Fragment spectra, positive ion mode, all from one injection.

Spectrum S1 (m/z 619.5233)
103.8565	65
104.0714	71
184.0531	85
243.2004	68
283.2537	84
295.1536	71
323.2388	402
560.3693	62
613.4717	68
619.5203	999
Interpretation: By mass alone: 104.0714 C4H10NO2+. RT 417 s.

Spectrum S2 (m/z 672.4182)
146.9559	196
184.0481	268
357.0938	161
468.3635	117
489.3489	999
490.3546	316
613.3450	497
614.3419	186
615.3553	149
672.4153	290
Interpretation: Tentatively the lipid PC 25:1;O (C33H64NO9P, [M+Na]+). RT 382 s.
Annotated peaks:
468.3635 C25H51NNaO5+
613.3450 C30H55NaO9P+ (C3H9N lost)
614.3419 C29H54NNaO9P+ (C4H10 lost)
672.4153 precursor

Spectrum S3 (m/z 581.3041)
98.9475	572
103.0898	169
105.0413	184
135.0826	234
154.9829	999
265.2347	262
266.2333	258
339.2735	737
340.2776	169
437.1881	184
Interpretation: Not annotated. RT 331 s.

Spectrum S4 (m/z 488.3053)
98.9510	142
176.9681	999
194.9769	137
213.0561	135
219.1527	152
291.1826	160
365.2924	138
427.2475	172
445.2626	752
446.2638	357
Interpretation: No confident match or formula. RT 370 s.

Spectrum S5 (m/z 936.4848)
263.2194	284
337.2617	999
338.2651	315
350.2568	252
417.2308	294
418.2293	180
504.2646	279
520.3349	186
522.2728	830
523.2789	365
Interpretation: Unassigned. RT 318 s.

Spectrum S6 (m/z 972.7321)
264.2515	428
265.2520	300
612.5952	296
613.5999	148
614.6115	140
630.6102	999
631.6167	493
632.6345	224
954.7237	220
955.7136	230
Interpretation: Tentative composition C54H102NO13+. RT 449 s.

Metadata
Source: Homo sapiens
MS platform: maXis
Study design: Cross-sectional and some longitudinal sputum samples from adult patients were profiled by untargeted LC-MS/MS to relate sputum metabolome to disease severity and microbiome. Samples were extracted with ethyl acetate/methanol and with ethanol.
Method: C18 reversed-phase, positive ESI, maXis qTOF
Material: sputum
Title: Cross Sectional CF Sputum Samples
MassIVE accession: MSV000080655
